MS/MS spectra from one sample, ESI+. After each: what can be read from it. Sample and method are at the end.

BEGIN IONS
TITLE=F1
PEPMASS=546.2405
199.072 13 C8H11N2O4+
203.103 100 C8H15N2O4+
204.105 12
215.139 31 C10H19N2O3+
217.082 14 C8H13N2O5+
227.066 17 C9H11N2O5+
230.114 18 C9H16N3O4+
245.077 30 C9H13N2O6+
316.185 9
332.144 15
END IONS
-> Likely formula C22H35N5O11 ([M+H]+, ion C22H36N5O11+). Eluted at 1.9 min.
Possible structures for C22H35N5O11 [M+H]+ (probability): CC(C)C(NC(=O)C(CCC(=O)O)NC(=O)C(N)CC(=O)O)C(=O)N1CCCC1C(=O)NC(CO)C(=O)O (in silico): 0.13; CC(C)C(NC(=O)C(CC(=O)O)NC(=O)C(N)CCC(=O)O)C(=O)N1CCCC1C(=O)NC(CO)C(=O)O (in silico): 0.04; not listed: 0.83

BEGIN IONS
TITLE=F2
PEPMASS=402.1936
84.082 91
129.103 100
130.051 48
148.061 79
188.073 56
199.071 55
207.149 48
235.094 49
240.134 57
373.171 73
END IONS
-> Small ions: 84.082 C5H10N+. Commonly read as 84.082 (lysine or pipecolate immonium), though other structures fit. Eluted at 2.0 min.

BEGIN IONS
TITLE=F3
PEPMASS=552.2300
110.071 3
136.076 69 C8H10NO+
137.079 6
159.077 11 C6H11N2O3+
187.071 8 C7H11N2O4+
188.071 4
203.103 100 C8H15N2O4+
204.107 9
366.166 4
END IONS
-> Tentatively CC(NC(=O)C(N)CC(=O)O)C(=O)NC(Cc1ccc(O)cc1)C(=O)N1CCCC1C(=O)NC(CO)C(=O)O or a related isomer (C24H33N5O10, [M+H]+). Class: Polypeptides. Eluted at 2.0 min.
Possible structures for C24H33N5O10 [M+H]+ (probability): CC(NC(=O)C(N)CC(=O)O)C(=O)NC(Cc1ccc(O)cc1)C(=O)N1CCCC1C(=O)NC(CO)C(=O)O: 0.54; not listed: 0.46

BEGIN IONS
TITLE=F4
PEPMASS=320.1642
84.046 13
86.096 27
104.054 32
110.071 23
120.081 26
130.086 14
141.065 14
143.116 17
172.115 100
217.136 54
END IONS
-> Formula candidates: C13H26N3O4S+ (score 0.13, explains 87%). Small ions: 86.096 C5H12N+, 84.046 C4H6NO+. Commonly read as 86.096 (leucine or isoleucine immonium), though other structures fit. Eluted at 2.0 min.

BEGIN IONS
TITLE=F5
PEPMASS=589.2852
187.108 100 C8H15N2O3+
202.082 23 C7H12N3O4+
268.093 11 C11H14N3O5+
285.119 33
286.105 41
303.131 20
304.116 16
375.187 13
384.187 11
385.170 21
END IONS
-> Best ion formula, uncertain: C24H41N6O11+. Eluted at 2.1 min.

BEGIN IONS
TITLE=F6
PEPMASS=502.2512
171.075 9
187.108 100 C8H15N2O3+
188.111 10
189.088 10 C7H13N2O4+
199.072 16 C8H11N2O4+
201.124 8 C9H17N2O3+
217.081 12 C8H13N2O5+
244.128 6
263.139 9 C14H19N2O3+
286.174 5
END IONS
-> Likely formula C21H35N5O9 ([M+H]+, ion C21H36N5O9+). A better scan would help confirm this. Eluted at 2.1 min.

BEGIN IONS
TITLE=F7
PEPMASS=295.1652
86.097 14 C5H12N+
110.071 17
112.089 4
119.047 4 C3H7N2O3+
120.080 13 C8H10N+
129.102 8 C6H13N2O+
136.062 100
147.046 4 C9H7O2+
165.054 7 C9H9O3+
182.081 4 C9H12NO3+
END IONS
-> Tentatively H-Leu-Tyr-OH, CC(C)CC(N)C(=O)NC(Cc1ccc(O)cc1)C(=O)O or a related isomer (C15H22N2O4, [M+H]+). Class: Carboxylic acids and derivatives. Eluted at 2.1 min.
Possible structures for C15H22N2O4 [M+H]+ (probability): H-Leu-Tyr-OH, CC(C)CC(N)C(=O)NC(Cc1ccc(O)cc1)C(=O)O: 0.10; Ile-Tyr, CCC(C)C(N)C(=O)NC(Cc1ccc(O)cc1)C(=O)O: 0.04; not listed: 0.86

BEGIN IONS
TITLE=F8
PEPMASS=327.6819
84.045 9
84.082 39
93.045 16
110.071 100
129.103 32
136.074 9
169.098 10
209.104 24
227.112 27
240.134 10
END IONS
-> Small ions: 84.082 C5H10N+. Commonly read as 84.082 (lysine or pipecolate immonium), though other structures fit. Eluted at 2.2 min.

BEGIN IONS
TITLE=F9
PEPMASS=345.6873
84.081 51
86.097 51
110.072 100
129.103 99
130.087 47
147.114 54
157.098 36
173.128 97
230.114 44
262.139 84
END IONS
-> Small ions: 86.097 C5H12N+, 84.081 C5H10N+. Commonly read as 86.097 (leucine or isoleucine immonium), 84.081 (lysine or pipecolate immonium), though other structures fit. Eluted at 2.2 min.

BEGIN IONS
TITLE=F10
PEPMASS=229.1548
84.081 35 C5H10N+
85.040 18 C3H5N2O+
86.097 34 C5H12N+
96.081 28 C6H10N+
110.071 56
113.035 43 C4H5N2O2+
113.107 87 C6H13N2+
116.071 100 C5H10NO2+
141.103 66 C7H13N2O+
181.099 20 C9H13N2O2+
END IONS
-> Likely formula C11H20N2O3 ([M+H]+, ion C11H21N2O3+). A better scan would help confirm this. Eluted at 2.2 min.

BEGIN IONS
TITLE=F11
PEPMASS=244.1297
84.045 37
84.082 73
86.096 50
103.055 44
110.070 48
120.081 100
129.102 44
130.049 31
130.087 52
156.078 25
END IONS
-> Formula candidates: C10H18N3O4+ (score 0.53, explains 93%). The first would be C10H17N3O4 as [M+H]+. If C10H18N3O4+: assigned ions: 156.078 C6H10N3O2+, 130.087 C6H12NO2+, 130.049 C5H8NO3+, 129.102 C6H13N2O+, 120.081 C8H10N+, 110.070 C5H8N3+, 103.055 C8H7+, 86.096 C5H12N+, 84.082 C5H10N+, 84.045 C4H6NO+. Eluted at 2.3 min.

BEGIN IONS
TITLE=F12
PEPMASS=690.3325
187.108 24 C8H15N2O3+
197.129 14 C10H17N2O2+
215.139 15 C10H19N2O3+
229.119 14
244.092 19
244.130 100
245.132 15
312.155 27
330.166 47
401.239 21
END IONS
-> Likely formula C28H47N7O13 ([M+H]+, ion C28H48N7O13+). Eluted at 2.3 min.

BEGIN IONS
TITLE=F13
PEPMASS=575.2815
120.081 47 C8H10N+
217.082 26
217.133 86 C13H17N2O+
226.119 43 C10H16N3O3+
227.102 36
245.127 67
331.161 74
428.213 100
429.216 27
575.282 28 C27H39N6O8+ (precursor)
END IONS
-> Likely NC(=O)CCC(NC(=O)C1CCCN1C(=O)C1CCCN1C(=O)C(N)Cc1ccccc1)C(=O)NC(CO)C(=O)O or a close isomer (C27H38N6O8, [M+H]+). Class: Polypeptides. Eluted at 2.4 min.
Possible structures for C27H38N6O8 [M+H]+ (probability): NC(=O)CCC(NC(=O)C1CCCN1C(=O)C1CCCN1C(=O)C(N)Cc1ccccc1)C(=O)NC(CO)C(=O)O: 0.75; not listed: 0.25

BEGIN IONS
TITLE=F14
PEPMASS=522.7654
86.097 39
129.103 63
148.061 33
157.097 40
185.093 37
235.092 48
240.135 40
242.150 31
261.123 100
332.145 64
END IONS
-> Small ions: 86.097 C5H12N+. Commonly read as 86.097 (leucine or isoleucine immonium), though other structures fit. Eluted at 2.5 min.

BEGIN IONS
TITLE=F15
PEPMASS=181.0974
97.967 20
102.933 27
108.072 17
122.082 24
125.071 100 C6H9N2O+
135.090 79 C8H11N2+
136.097 22
137.106 16 C8H13N2+
153.101 35 C8H13N2O+
181.098 94 C9H13N2O2+ (precursor)
END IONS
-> Best ion formula, uncertain: C9H13N2O2+. Eluted at 2.8 min.

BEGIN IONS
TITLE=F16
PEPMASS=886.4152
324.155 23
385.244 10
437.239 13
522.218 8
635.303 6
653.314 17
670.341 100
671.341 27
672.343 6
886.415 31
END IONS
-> Likely formula C37H59N9O16 ([M+H]+, ion C37H60N9O16+). Eluted at 2.9 min.

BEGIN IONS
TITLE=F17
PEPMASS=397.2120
110.072 16 C5H8N3+
129.103 11 C6H13N2O+
141.067 12 C6H9N2O2+
143.120 19 C7H15N2O+
169.062 23 C7H9N2O3+
183.078 18 C8H11N2O3+
183.151 49 C10H19N2O+
229.157 100
266.116 24
351.206 12 C17H27N4O4+
END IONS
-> Likely formula C18H28N4O6 ([M+H]+, ion C18H29N4O6+). A better scan would help confirm this. Eluted at 3.1 min.

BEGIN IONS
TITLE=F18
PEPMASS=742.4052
169.135 13 C9H17N2O+
284.127 59
369.216 15
383.196 43
397.212 40
468.285 23
496.281 46
595.350 15
643.336 18 C28H47N6O11+
742.405 100 C33H56N7O12+ (precursor)
END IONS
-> Tentatively CCC(C)C(NC(=O)C(CCC(=O)O)NC(=O)CNC(=O)C1CCCN1C(=O)C(N)C(C)C)C(=O)NC(C(=O)NC(CCC(=O)O)C(=O)O)C(C)C or a related isomer (C33H55N7O12, [M+H]+). Eluted at 3.1 min.
Possible structures for C33H55N7O12 [M+H]+ (probability): CCC(C)C(NC(=O)C(CCC(=O)O)NC(=O)CNC(=O)C1CCCN1C(=O)C(N)C(C)C)C(=O)NC(C(=O)NC(CCC(=O)O)C(=O)O)C(C)C: 0.62; CC(C)CC(NC(=O)C(CCC(=O)O)NC(=O)CNC(=O)C1CCCN1C(=O)C(N)C(C)C)C(=O)NC(C(=O)NC(CCC(=O)O)C(=O)O)C(C)C (in silico): 0.03; not listed: 0.35

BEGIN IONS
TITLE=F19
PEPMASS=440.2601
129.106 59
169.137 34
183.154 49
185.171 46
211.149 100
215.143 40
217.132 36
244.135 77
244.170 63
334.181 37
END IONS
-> Unknown. Eluted at 3.2 min.

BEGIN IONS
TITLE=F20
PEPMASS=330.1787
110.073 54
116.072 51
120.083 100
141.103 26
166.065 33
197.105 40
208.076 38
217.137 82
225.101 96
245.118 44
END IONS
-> Small ions: 116.072 C5H10NO2+. Eluted at 3.4 min.

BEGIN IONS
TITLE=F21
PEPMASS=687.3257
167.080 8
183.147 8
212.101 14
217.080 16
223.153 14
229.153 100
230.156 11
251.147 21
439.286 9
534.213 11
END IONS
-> Unknown. Eluted at 3.9 min.

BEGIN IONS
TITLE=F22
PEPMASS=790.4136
136.076 12 C8H10NO+
155.082 15 C7H11N2O2+
229.155 70 C11H21N2O3+
233.129 19 C13H17N2O2+
261.123 25 C14H17N2O3+
286.176 30
383.229 100
384.231 20
530.297 17
790.413 89 C41H56N7O9+ (precursor)
END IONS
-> Likely CCC(C)C(NC(=O)C1CCCN1C(=O)CNC(=O)C1CCCN1C(=O)C(Cc1ccccc1)NC(=O)C1CCCN1C(=O)C(N)Cc1ccc(O)cc1)C(=O)O or a close isomer (C41H55N7O9, [M+H]+). Eluted at 4.0 min.
Possible structures for C41H55N7O9 [M+H]+ (probability): CCC(C)C(NC(=O)C1CCCN1C(=O)CNC(=O)C1CCCN1C(=O)C(Cc1ccccc1)NC(=O)C1CCCN1C(=O)C(N)Cc1ccc(O)cc1)C(=O)O: 0.72; not listed: 0.28

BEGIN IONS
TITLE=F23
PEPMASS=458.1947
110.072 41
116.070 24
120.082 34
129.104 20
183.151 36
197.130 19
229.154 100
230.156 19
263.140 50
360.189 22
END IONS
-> Small ions: 116.070 C5H10NO2+. Eluted at 4.0 min.

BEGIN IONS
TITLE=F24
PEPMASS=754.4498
169.134 10 C9H17N2O+
197.128 30 C10H17N2O2+
229.155 10 C11H21N2O3+
263.139 27 C14H19N2O3+
296.197 33 C15H26N3O3+
360.192 100
361.195 21
395.264 11
459.258 7
754.450 14 C39H60N7O8+ (precursor)
END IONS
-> Likely formula C39H59N7O8 ([M+H]+, ion C39H60N7O8+). Class: Polypeptides. Eluted at 4.0 min.
Possible structures for C39H59N7O8 [M+H]+ (probability): CC(C)C(N)C(=O)N1CCCC1C(=O)NC(C(=O)NC(C(=O)N1CCCC1C(=O)N1CCCC1C(=O)NC(Cc1ccccc1)C(=O)O)C(C)C)C(C)C (in silico): 0.12; not listed: 0.88

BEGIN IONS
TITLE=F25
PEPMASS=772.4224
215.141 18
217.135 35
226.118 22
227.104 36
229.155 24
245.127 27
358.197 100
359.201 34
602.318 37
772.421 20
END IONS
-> Unknown. Eluted at 4.0 min.

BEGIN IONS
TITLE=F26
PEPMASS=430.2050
110.072 100 C5H8N3+
116.071 60 C5H10NO2+
120.080 40 C8H10N+
129.104 34 C6H13N2O+
174.058 75 C7H12NO2S+
183.154 39
211.151 42 C13H23S+
227.109 32
229.158 95 C16H21O+
254.096 36 C11H16N3O2S+
END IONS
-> Best ion formula, uncertain: C19H32N3O6S+. Class: Carboxylic acids and derivatives. A better scan would help confirm this. Eluted at 4.2 min.

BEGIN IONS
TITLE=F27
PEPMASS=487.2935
132.082 53 C9H10N+
188.144 100 C13H18N+
215.141 86
229.134 43 C14H17N2O+
245.166 74 C15H21N2O+
246.168 12
257.127 14
273.161 37 C16H21N2O2+
374.209 40
375.212 13
END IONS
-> Likely formula C26H38N4O5 ([M+H]+, ion C26H39N4O5+). Eluted at 4.3 min.

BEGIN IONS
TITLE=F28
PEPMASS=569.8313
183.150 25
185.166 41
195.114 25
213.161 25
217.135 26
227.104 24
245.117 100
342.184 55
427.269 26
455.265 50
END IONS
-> Not annotated. Eluted at 4.3 min.

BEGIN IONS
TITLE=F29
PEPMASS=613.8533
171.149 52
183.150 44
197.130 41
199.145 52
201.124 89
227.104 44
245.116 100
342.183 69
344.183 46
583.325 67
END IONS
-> Not annotated. Eluted at 4.3 min.

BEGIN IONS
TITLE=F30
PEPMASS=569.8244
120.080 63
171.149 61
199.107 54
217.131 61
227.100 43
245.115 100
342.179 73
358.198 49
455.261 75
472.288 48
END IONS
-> Unassigned. Eluted at 4.3 min.

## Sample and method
Source given for the study: environmental samples
Acquired on: maXis
Preparation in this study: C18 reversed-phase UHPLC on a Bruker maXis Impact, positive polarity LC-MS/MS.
Material: bacterial isolate
Setting: cave
Title: Cave Bacteria Metabolic Profiling
MassIVE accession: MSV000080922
